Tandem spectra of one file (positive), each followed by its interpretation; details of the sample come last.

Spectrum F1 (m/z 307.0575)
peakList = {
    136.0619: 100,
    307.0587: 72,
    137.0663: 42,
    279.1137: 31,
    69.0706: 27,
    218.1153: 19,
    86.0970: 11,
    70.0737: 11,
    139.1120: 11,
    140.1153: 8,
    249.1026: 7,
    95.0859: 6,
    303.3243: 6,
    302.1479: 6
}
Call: Low-mass fragments fit 139.1120 C9H15O+, 95.0859 C7H11+, 86.0970 C5H12N+. Retention time: 2.3 min.

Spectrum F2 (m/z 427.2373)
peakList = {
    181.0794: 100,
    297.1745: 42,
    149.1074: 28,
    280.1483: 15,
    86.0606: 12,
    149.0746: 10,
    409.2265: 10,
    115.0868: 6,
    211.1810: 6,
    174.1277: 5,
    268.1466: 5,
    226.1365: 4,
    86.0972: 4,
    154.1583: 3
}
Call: Candidate ion formulas, none certain: C20H35N4O4S+ 0.53. If right, neutral C20H34N4O4S, [M+H]+. Assuming C20H35N4O4S+: main product ions: 297.1745 C14H25N4OS+, 280.1483 C14H22N3OS+, 211.1810 C12H23N2O+, 181.0794 C9H13N2S+, 174.1277 C12H16N+, 149.1074 C9H13N2+, 149.0746 C5H13N2OS+, 115.0868 C5H11N2O+, 86.0606 C4H8NO+. Retention time: 2.3 min.

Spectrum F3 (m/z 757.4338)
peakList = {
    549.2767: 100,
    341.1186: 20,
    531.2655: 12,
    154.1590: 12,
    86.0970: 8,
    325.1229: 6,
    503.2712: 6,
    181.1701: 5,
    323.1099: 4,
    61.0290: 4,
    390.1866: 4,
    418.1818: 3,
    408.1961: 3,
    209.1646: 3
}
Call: Low-mass fragments fit 154.1590 C10H20N+, 86.0970 C5H12N+. Retention time: 2.3 min.

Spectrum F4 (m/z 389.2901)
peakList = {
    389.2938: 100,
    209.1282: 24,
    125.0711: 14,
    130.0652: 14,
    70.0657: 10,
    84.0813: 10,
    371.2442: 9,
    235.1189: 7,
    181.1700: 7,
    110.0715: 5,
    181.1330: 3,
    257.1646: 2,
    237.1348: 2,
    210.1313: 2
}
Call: Low-mass fragments fit 130.0652 C9H8N+, 125.0711 C6H9N2O+, 110.0715 C5H8N3+, 84.0813 C5H10N+, 70.0657 C4H8N+. Commonly read as 130.0652 (indole methylene), 110.0715 (histidine immonium), 84.0813 (lysine or pipecolate immonium), though other structures fit. Retention time: 2.4 min.

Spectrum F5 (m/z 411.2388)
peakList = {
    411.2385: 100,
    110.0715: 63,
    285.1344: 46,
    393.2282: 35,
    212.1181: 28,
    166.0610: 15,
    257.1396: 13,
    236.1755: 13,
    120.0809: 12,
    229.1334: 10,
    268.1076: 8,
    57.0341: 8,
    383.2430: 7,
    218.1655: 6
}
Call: C23H31N4O3+; most likely C23H30N4O3 as [M+H]+. No structure assigned. (p = 0.86). Retention time: 2.4 min.
Annotated peaks: 57.0341 C3H5O+ | 110.0715 C5H8N3+ | 120.0809 C8H10N+ | 166.0610 C7H8N3O2+ | 212.1181 C13H14N3+ (C10H17NO3 lost) | 218.1655 C13H20N3+ (C10H11NO3 lost) | 229.1334 C14H17N2O+ (C9H14N2O2 lost) | 236.1755 C13H22N3O+ (C10H9NO2 lost) | 257.1396 C14H17N4O+ (C9H14O2 lost) | 285.1344 C15H17N4O2+ (C8H14O lost) | 411.2385 precursor

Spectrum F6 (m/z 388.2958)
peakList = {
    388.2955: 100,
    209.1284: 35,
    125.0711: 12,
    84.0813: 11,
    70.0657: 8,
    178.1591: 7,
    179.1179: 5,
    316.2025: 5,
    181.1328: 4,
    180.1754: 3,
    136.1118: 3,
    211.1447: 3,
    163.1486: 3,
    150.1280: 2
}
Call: Candidate ion formulas, none certain: C23H38N3O2+ 0.63. If right, neutral C23H37N3O2, [M+H]+. Assuming C23H38N3O2+: fragment formulas: 316.2025 C18H26N3O2+, 211.1447 C11H19N2O2+, 209.1284 C11H17N2O2+, 180.1754 C12H22N+, 179.1179 C10H15N2O+, 178.1591 C12H20N+, 163.1486 C12H19+, 150.1280 C10H16N+, 136.1118 C9H14N+, 125.0711 C6H9N2O+, 84.0813 C5H10N+, 70.0657 C4H8N+. Retention time: 2.4 min.

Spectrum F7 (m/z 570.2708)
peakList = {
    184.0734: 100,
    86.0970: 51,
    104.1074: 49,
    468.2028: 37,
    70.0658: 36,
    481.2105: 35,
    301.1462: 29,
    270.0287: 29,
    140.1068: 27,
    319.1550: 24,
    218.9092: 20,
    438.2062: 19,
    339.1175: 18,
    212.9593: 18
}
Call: Low-mass fragments fit 104.1074 C5H14NO+, 86.0970 C5H12N+. Commonly read as 104.1074 (choline), though other structures fit. Retention time: 2.5 min.

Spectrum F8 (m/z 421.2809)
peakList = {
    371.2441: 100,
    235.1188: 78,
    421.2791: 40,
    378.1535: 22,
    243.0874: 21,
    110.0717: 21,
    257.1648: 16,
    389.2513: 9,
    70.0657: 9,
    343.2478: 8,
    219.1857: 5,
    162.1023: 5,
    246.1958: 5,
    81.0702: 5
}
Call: C22H37N4O4+; most likely C22H36N4O4 as [M+H]+. No structure assigned. (p = 0.72). Retention time: 2.5 min.
Annotated peaks: 70.0657 C4H8N+ | 81.0702 C6H9+ | 110.0717 C5H8N3+ | 162.1023 C9H12N3+ | 219.1857 C14H23N2+ | 235.1188 C11H15N4O2+ (C11H22O2 lost) | 257.1648 C16H21N2O+ (C6H16N2O3 lost) | 371.2441 C21H31N4O2+ (CH6O2 lost) | 421.2791 precursor

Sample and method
Source: Staphylococcus
Mass spectrometer: Q Exactive HF
Preparation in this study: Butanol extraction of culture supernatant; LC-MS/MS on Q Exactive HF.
Medium: BM
Dataset: Staphylococcus epidermidis antimicrobial peptides and heterologous BGC knockout
Keywords: Antimicrobial Peptides, Non-targeted Metabolomics
